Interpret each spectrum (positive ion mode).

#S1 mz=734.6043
125.0027 9
184.0734 338 C5H15NO4P+
185.0723 19
609.2472 29
734.6022 999 C41H85NO7P+ precursor
-> Ion C41H85NO7P+, likely [M+H]+ of C41H84NO7P; structure open. Retention time: 7.2 min.

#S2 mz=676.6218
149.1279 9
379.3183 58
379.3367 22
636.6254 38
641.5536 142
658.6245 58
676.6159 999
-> Reads as inorganic or metal-containing ion. Retention time: 8.5 min.

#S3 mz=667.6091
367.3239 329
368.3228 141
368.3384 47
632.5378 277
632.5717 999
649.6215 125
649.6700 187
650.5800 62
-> Reads as inorganic or metal-containing ion. Retention time: 8.6 min.

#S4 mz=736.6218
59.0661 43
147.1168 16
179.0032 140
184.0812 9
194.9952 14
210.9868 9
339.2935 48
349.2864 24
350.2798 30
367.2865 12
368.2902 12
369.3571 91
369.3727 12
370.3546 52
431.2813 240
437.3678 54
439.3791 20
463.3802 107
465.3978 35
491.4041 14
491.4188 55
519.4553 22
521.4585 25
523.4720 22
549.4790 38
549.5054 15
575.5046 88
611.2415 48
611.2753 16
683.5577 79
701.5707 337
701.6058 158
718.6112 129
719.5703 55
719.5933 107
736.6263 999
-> Losses from the precursor: NH3 to 719.5933, H2O to 718.6112. Retention time: 9.3 min.

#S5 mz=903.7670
183.1198 47
238.9975 64
267.2161 75
293.2362 83
309.2234 143
575.5049 182 C37H67O4+
577.5222 999 C37H69O4+
601.5110 84
601.5263 175
603.5366 220 C39H71O4+
621.4969 212
623.4935 69
687.5679 211
687.5884 60
709.5515 300
709.6007 110 C43H81O7+ (loss of C13H22O)
818.6179 99
862.5815 81
885.7333 82
885.7631 103
900.8790 83
-> Best ion formula, uncertain: C56H103O8+. This ion alone may not settle the call. Retention time: 9.3 min.

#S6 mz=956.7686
133.1169 5
135.1180 6
151.1457 5
184.0726 7
257.2304 5
262.2496 22
293.2272 27 C22H29+
311.2325 22
337.2722 44
597.4803 23
597.5839 8 C38H77O4+
599.4990 157
609.4962 38 C36H67NO6+•
611.5026 97 C40H67O4+
623.5017 101 C41H67O4+
623.5463 8
635.4946 17 C41H65NO4+•
637.5293 8
645.4976 8
647.5051 118 C43H67O4+
647.5451 11
649.5321 8 C47H69O+
697.4922 9
762.5957 9
820.5139 10
874.6841 20 C60H90O4+•
921.7240 10
938.8181 22
938.8566 27
939.7207 10
939.7448 30 C62H99O6+ (loss of NH3)
944.7543 17
953.7049 10
956.7689 999 C62H102NO6+ precursor
-> Ion formula C62H102NO6+; adduct and structure open. Retention time: 9.9 min.

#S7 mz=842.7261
184.0647 9
184.0774 36
231.1783 46
239.2377 21
264.2652 31 C16H35NNa+
265.2726 16
543.4595 23
551.4980 16
560.5803 24
569.4632 29
573.4820 8
577.5198 609
585.5777 73
586.4844 40
614.6142 33
783.5367 37
825.6993 378 C51H94NaO6+ (loss of NH3)
825.7421 115
842.7216 999 C51H97NNaO6+ precursor
-> Best ion formula, uncertain: C51H97NNaO6+. This ion alone may not settle the call. Retention time: 10.2 min.

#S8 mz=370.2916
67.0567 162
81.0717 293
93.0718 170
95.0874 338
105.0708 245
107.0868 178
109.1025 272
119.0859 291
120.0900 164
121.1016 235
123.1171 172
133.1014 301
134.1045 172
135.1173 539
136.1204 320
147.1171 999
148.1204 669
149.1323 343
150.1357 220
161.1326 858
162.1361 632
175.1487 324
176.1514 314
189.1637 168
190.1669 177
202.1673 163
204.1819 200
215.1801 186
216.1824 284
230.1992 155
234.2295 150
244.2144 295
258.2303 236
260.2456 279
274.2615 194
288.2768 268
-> By mass alone: 161.1326 C12H17+, 149.1323 C11H17+, 147.1171 C11H15+, 135.1173 C10H15+, 133.1014 C10H13+, 123.1171 C9H15+, 121.1016 C9H13+, 119.0859 C9H11+, 105.0708 C8H9+. Retention time: 10.7 min.

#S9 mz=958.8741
575.5014 30 C37H67O4+
577.5198 11
601.5150 8
602.5264 8
603.5344 208 C39H71O4+
604.5347 8
605.5422 8
631.5718 24
657.5769 10
658.5786 13
659.5971 391 C43H79O4+
661.6079 46
685.6102 34 C45H81O4+
687.6315 12
941.8531 20 C61H113O6+ (loss of NH3)
955.8137 6
955.8626 6
958.8795 999 C61H116NO6+ precursor
-> Best ion formula, uncertain: C61H116NO6+. Retention time: 11.0 min.

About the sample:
Organism listed for the study: Homo sapiens/Rattus norvegicus
Study design: Plasma from obese breast cancer survivors in a clinical weight loss study (low carbohydrate or low fat diet) was profiled by LC-MS, alongside rat plasma and mammary fat pad tissue from a parallel weight loss model.
This injection: method: QTOF positive mode
Data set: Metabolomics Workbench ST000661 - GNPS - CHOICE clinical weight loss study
